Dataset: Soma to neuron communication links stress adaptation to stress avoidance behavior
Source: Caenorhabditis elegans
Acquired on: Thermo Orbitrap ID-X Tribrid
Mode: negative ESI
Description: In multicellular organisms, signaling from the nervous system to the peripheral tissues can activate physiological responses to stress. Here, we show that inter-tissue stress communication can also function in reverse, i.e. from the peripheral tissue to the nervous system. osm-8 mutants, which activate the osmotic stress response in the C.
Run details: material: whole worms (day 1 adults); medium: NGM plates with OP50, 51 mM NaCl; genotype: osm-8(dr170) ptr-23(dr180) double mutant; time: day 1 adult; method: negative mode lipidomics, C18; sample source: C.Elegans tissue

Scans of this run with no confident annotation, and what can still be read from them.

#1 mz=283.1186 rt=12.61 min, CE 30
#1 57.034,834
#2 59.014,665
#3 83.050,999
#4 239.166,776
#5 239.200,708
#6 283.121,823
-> Best ion formula, uncertain: C14H19O6-. The spectrum may be mixed.
Fragment ions: m/z 283.121 precursor | m/z 83.050 C5H7O- | m/z 59.014 C2H3O2- | m/z 57.034 C3H5O-

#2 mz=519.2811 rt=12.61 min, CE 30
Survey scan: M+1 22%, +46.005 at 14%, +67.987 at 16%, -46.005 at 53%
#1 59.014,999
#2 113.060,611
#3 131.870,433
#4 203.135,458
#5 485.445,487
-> Best ion formula, uncertain: C25H43O11-. This ion alone may not settle the call.
Fragment ions: m/z 113.060 C6H9O2- | m/z 59.014 C2H3O2-

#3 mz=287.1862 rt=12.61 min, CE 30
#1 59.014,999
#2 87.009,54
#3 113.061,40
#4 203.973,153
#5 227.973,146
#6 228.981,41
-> Best ion formula, uncertain: C15H27O5-. This ion alone may not settle the call. The spectrum may be mixed.
Fragment ions: m/z 113.061 C6H9O2- | m/z 87.009 C3H3O3- | m/z 59.014 C2H3O2-

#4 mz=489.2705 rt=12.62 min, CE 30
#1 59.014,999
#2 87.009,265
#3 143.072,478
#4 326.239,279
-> Best ion formula, uncertain: C24H41O10-. A better scan would help confirm this. The spectrum may be mixed.
Fragment ions: m/z 143.072 C7H11O3- | m/z 87.009 C3H3O3- | m/z 59.014 C2H3O2-

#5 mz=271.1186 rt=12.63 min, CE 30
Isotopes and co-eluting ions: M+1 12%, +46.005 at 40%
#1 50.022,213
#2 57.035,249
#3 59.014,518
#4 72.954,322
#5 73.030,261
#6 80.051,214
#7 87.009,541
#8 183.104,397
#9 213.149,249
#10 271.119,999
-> Composition C13H19O6-; not identified further. A better scan would help confirm this.
Fragment ions: m/z 271.119 precursor | m/z 87.009 C3H3O3- | m/z 73.030 C3H5O2- | m/z 59.014 C2H3O2- | m/z 57.035 C3H5O-

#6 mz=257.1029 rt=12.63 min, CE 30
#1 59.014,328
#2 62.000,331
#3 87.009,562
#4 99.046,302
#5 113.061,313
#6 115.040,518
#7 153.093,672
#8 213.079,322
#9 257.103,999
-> Best ion formula, uncertain: C12H17O6-. The spectrum may be mixed.
Fragment ions: m/z 257.103 precursor | m/z 153.093 C9H13O2- | m/z 115.040 C5H7O3- | m/z 113.061 C6H9O2- | m/z 99.046 C5H7O2- | m/z 87.009 C3H3O3- | m/z 59.014 C2H3O2-

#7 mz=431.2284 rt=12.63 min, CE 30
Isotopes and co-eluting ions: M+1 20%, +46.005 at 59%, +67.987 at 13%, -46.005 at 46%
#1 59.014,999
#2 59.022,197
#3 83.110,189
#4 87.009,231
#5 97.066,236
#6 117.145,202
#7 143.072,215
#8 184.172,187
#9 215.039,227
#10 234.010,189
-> Composition C21H35O9-; not identified further. A better scan would help confirm this.
Fragment ions: m/z 143.072 C7H11O3- | m/z 97.066 C6H9O- | m/z 87.009 C3H3O3- | m/z 59.014 C2H3O2-

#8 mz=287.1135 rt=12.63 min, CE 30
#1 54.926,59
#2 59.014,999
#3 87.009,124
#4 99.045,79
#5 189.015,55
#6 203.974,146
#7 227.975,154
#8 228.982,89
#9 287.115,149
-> Best ion formula, uncertain: C13H19O7-. The spectrum may be mixed.
Fragment ions: m/z 287.115 precursor | m/z 99.045 C5H7O2- | m/z 87.009 C3H3O3- | m/z 59.014 C2H3O2-

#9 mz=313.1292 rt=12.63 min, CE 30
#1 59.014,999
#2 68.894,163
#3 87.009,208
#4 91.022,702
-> Best ion formula, uncertain: C15H21O7-. This ion alone may not settle the call. The spectrum may be mixed.
Fragment ions: m/z 87.009 C3H3O3- | m/z 59.014 C2H3O2-

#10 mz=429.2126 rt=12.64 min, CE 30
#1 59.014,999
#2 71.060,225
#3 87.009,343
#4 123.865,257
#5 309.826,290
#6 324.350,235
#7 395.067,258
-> Best ion formula, uncertain: C21H33O9-. A better scan would help confirm this. The spectrum may be mixed.
Fragment ions: m/z 87.009 C3H3O3- | m/z 59.014 C2H3O2-

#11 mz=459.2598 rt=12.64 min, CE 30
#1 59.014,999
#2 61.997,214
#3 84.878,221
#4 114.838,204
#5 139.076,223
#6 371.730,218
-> Best ion formula, uncertain: C23H39O9-. A better scan would help confirm this. The spectrum may be mixed.
Fragment ions: m/z 139.076 C8H11O2- | m/z 59.014 C2H3O2-

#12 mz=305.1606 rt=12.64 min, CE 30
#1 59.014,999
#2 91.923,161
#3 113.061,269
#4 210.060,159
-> Best ion formula, uncertain: C14H25O7-. The spectrum may be mixed.
Fragment ions: m/z 113.061 C6H9O2- | m/z 59.014 C2H3O2-

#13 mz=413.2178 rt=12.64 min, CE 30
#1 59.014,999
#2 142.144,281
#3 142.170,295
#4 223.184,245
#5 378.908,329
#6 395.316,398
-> Best ion formula, uncertain: C21H33O8-. A better scan would help confirm this. Some main peaks are unassigned, so the spectrum may be mixed. The spectrum may be mixed.

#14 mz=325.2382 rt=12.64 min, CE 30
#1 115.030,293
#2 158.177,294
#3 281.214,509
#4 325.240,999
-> Composition C19H33O4-; not identified further. A better scan would help confirm this. The spectrum may be mixed.

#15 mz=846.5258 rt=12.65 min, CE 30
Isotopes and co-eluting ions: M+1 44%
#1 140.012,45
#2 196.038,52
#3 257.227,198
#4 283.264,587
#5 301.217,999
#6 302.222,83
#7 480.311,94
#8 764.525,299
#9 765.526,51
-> Best ion formula, uncertain: C45H78NNaO10P-.
Fragment ions: m/z 764.525 C43H75NO8P- (C2H3NaO2 lost) | m/z 301.217 C20H29O2- | m/z 283.264 C18H35O2- | m/z 257.227 C19H29-

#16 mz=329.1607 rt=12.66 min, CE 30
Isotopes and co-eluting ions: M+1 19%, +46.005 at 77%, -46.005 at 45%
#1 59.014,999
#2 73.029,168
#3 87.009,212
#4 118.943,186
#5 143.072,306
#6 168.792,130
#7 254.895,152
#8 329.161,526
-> Composition C16H25O7-; not identified further. A better scan would help confirm this.
Fragment ions: m/z 329.161 precursor | m/z 143.072 C7H11O3- | m/z 87.009 C3H3O3- | m/z 73.029 C3H5O2- | m/z 59.014 C2H3O2-
